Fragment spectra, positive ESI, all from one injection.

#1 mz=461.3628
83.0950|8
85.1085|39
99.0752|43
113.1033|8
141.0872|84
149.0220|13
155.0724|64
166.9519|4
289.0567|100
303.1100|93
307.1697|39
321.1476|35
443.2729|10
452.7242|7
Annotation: The ion is C29H49O4+. This scan alone may not settle the call. Much of the strong signal is not assigned to this ion. Elutes at 20.7 min.

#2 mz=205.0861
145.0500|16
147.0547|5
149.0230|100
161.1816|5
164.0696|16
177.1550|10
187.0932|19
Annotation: Ion C12H13O3+, likely [M+H]+ of C12H12O3; structure open. Elutes at 20.6 min.
Fragment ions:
  149.0230: C8H5O3+ (C4H8 lost)

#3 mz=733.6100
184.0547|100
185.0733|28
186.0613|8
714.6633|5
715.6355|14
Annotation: Best ion formula, uncertain: C42H86O7P+. This scan alone may not settle the call. Much of the strong signal is not assigned to this ion. Elutes at 20.2 min.

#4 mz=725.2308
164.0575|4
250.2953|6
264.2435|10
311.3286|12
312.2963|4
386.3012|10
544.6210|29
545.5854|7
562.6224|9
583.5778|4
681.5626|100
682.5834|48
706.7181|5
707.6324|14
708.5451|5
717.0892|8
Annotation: Best ion formula, uncertain: C33H41O18+. This scan alone may not settle the call. Much of the strong signal is not assigned to this ion. Elutes at 21.6 min.

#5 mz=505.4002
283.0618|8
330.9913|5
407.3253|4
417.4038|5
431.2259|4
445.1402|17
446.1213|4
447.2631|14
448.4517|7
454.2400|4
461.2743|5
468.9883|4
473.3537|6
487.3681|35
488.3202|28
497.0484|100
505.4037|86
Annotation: Best ion formula, uncertain: C30H53N2O4+. This scan alone may not settle the call. Elutes at 21.3 min.

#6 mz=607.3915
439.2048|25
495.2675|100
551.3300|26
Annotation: Ion C38H56O4P+, likely [M+H]+ of C38H55O4P; structure open. Likely class: Organic phosphoric acids and derivatives. Elutes at 21.0 min.
Chance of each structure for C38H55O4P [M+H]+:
  CC(C)(C)c1ccc(OP(=O)(Oc2ccc(C(C)(C)C)cc2C(C)(C)C)Oc2ccc(C(C)(C)C)cc2C(C)(C)C)cc1 (in silico): 16%
  (2-tert-butylphenyl) bis(2,4-ditert-butylphenyl) phosphate, CC(C)(C)c1ccc(OP(=O)(Oc2ccccc2C(C)(C)C)Oc2ccc(C(C)(C)C)cc2C(C)(C)C)c(C(C)(C)C)c1: 4%
  not listed: 80%
Fragment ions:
  439.2048: C26H32O4P+
  495.2675: C30H40O4P+
  551.3300: C34H48O4P+ (C4H8 lost)

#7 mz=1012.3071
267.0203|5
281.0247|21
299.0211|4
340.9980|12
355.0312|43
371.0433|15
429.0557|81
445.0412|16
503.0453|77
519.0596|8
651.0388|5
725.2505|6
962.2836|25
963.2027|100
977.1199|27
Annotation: Reads as siloxane background ion. This scan alone may not settle the call. Elutes at 21.4 min.

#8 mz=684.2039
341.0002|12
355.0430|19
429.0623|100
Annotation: Reads as siloxane background ion. This scan alone may not settle the call. Elutes at 21.7 min.

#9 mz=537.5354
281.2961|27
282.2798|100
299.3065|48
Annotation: Likely N-[2-(hexadecanoylamino)ethyl]hexadecanamide, CCCCCCCCCCCCCCCC(=O)NCCNC(=O)CCCCCCCCCCCCCCC or a close isomer (C34H68N2O2, [M+H]+). Likely class: Fatty Acyls. Elutes at 21.3 min.
Chance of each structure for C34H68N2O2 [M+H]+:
  N-[2-(hexadecanoylamino)ethyl]hexadecanamide, CCCCCCCCCCCCCCCC(=O)NCCNC(=O)CCCCCCCCCCCCCCC: 73%
  2-hexyl-N-[2-(2-hexyldecanoylamino)ethyl]decanamide, CCCCCCCCC(CCCCCC)C(=O)NCCNC(=O)C(CCCCCC)CCCCCCCC: 4%
  not listed: 23%
Fragment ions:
  281.2961: C18H37N2+
  282.2798: C18H36NO+
  299.3065: C18H39N2O+

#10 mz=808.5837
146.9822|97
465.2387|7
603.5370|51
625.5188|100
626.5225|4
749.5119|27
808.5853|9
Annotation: The ion is C44H84NNaO8P+. Likely class: Glycerophospholipids. Elutes at 20.7 min.
Fragment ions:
  146.9822: C2H5NaO4P+
  465.2387: C23H39NaO6P+
  603.5370: C39H71O4+
  749.5119: C41H75NaO8P+ (C3H9N lost)
  808.5853: C44H84NNaO8P+ (precursor)

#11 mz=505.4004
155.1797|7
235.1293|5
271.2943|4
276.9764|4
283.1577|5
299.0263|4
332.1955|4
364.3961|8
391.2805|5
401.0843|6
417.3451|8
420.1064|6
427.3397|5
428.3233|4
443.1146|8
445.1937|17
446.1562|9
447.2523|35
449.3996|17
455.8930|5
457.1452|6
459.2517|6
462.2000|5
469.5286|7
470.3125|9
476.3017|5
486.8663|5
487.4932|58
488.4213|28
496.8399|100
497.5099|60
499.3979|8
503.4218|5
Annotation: Best ion formula, uncertain: C30H53N2O4+. This scan alone may not settle the call. Much of the strong signal is not assigned to this ion. Elutes at 20.7 min.

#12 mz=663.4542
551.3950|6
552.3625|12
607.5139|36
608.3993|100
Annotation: Best ion formula, uncertain: C42H64O4P+. This scan alone may not settle the call. Elutes at 21.0 min.
Chance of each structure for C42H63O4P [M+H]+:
  Tris(2,4-di-tert-butylphenyl)phosphate, CC(C)(C)c1ccc(OP(=O)(Oc2ccc(C(C)(C)C)cc2C(C)(C)C)Oc2ccc(C(C)(C)C)cc2C(C)(C)C)c(C(C)(C)C)c1: 33%
  not listed: 67%
Fragment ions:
  608.3993: C38H57O4P+•

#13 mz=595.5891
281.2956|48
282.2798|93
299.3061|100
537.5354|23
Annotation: Formula candidates: C36H75N4O2+ (62% of fragment height). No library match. Elutes at 21.2 min.

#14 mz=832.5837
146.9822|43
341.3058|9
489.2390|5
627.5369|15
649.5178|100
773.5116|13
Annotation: A weak lead: PC 38:4, C46H84NO8P, [M+Na]+. Elutes at 20.5 min.
Fragment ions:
  146.9822: C2H5NaO4P+
  341.3058: C21H41O3+
  489.2390: C25H39NaO6P+
  627.5369: C41H71O4+
  773.5116: C43H75NaO8P+ (C3H9N lost)

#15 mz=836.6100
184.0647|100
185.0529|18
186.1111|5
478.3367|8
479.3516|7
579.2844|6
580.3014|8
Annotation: Best ion formula, uncertain: C44H86NO13+. This scan alone may not settle the call. Elutes at 20.1 min.

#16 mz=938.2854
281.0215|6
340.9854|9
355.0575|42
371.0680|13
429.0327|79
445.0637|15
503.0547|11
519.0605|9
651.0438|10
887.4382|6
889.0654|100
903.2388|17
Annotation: Reads as siloxane background ion. This scan alone may not settle the call. Elutes at 20.2 min.

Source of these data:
Instrument: LTQ Velos ETD
Run type: pooled QC
Method: lipidomics LC-MS/MS positive mode
Study: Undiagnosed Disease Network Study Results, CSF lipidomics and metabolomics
